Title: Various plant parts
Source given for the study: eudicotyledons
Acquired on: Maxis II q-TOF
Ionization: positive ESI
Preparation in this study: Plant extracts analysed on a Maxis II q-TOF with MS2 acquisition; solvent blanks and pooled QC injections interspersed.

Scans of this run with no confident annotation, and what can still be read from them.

dict(title="F1", selectedIonMz=444.4195, retentionTimeS=1022, peak_list={409.3823: (1000, "C30H49+ (H2O + NH3 lost)"), 385.3454: (593, "C27H45O+ (C3H9N lost)"), 383.3293: 562, 217.1967: 590, 191.1784: (830, "C14H23+"), 177.1636: (918, "C13H21+"), 175.1463: 565, 163.1494: 797, 149.1319: 613, 137.1323: (741, "C10H17+"), 135.1170: 556, 123.1168: 621, 109.1006: (562, "C8H13+"), 95.0867: 575})
Assignment: Likely formula C30H50O ([M+NH4]+, ion C30H54NO+). Likely class: Prenol lipids.

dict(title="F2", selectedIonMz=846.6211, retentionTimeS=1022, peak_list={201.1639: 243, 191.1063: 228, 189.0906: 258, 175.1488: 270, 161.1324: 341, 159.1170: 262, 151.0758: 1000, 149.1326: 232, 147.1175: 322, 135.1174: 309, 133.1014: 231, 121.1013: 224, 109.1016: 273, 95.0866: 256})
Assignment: By mass alone: 151.0758 C9H11O2+, 109.1016 C8H13+.

dict(title="F3", selectedIonMz=626.5341, retentionTimeS=1024, peak_list={591.4983: (140, "C37H67O5+ (H2O + NH3 lost)"), 574.4922: 66, 573.4885: (288, "C37H65O4+ (2 H2O + NH3 lost)"), 336.2627: 108, 335.2578: (857, "C21H35O3+"), 314.2749: 86, 313.2737: (1000, "C19H37O3+"), 262.2230: 60, 261.2207: (688, "C18H29O+"), 243.2106: (205, "C18H27+"), 163.1472: 90, 149.1316: 65, 95.0866: 55, 81.0701: (47, "C6H9+")})
Assignment: Best ion formula, uncertain: C37H72NO6+.

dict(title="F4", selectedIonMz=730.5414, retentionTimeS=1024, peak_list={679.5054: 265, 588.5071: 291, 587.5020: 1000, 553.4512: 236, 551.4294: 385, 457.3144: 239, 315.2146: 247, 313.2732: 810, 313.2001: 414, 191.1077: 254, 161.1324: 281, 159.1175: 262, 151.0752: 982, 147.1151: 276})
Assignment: No confident match or formula.

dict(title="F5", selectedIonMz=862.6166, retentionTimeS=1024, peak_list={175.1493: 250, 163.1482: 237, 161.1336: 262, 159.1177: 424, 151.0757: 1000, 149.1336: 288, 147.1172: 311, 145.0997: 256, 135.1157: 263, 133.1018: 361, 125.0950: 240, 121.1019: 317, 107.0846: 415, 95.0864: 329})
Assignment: By mass alone: 151.0757 C9H11O2+.

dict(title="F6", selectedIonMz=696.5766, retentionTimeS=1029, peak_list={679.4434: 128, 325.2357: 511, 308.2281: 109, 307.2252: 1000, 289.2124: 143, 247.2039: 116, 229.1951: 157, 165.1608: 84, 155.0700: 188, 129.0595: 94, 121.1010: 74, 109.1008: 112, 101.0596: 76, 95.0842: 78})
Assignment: Best ion formula, uncertain: C41H78NO7+.

dict(title="F7", selectedIonMz=459.3829, retentionTimeS=1031, peak_list={459.3853: (121, "C30H51O3+ precursor"), 428.3617: 257, 427.3579: (917, "C29H47O2+ (CH4O lost)"), 245.1492: 37, 231.1395: 59, 217.1191: 38, 205.1218: (44, "C13H17O2+"), 203.1068: (62, "C13H15O2+"), 194.0898: 61, 193.0871: 1000, 191.1106: 51, 177.0903: (42, "C11H13O2+"), 165.0916: (579, "C10H13O2+"), 83.0863: 31})
Assignment: Likely formula C30H50O3 ([M+H]+, ion C30H51O3+). Likely class: Prenol lipids.
Structure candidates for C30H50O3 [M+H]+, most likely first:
CC(=O)Oc1cc2c(c(C)c1C)OC(C)(CCCC(C)CCCC(C)CCCC(C)C)CC2 0.14
CC(=O)Oc1cc(C)c2c(c1C)CCC(C)(CCCC(C)CCCC(C)CCCC(C)C)O2 0.12
Cc1c(C)c(C(=O)O)c(C)c2c1OC(C)(CCCC(C)CCCC(C)CCCC(C)C)CC2 0.06
Cc1c(C)c2c(c(C)c1OC=O)CCC(C)(CCCC(C)CCCC(C)CCCC(C)C)O2 0.06
COc1c(C)c(C)c2c(c1C=O)CCC(C)(CCCC(C)CCCC(C)CCCC(C)C)O2 0.05
not listed 0.57

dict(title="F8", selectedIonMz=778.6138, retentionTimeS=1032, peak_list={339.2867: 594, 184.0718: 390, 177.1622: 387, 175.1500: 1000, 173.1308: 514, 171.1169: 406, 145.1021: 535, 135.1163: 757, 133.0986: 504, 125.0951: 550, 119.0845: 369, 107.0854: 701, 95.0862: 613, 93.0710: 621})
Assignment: By mass alone: 171.1169 C13H15+, 107.0854 C8H11+, 95.0862 C7H11+.
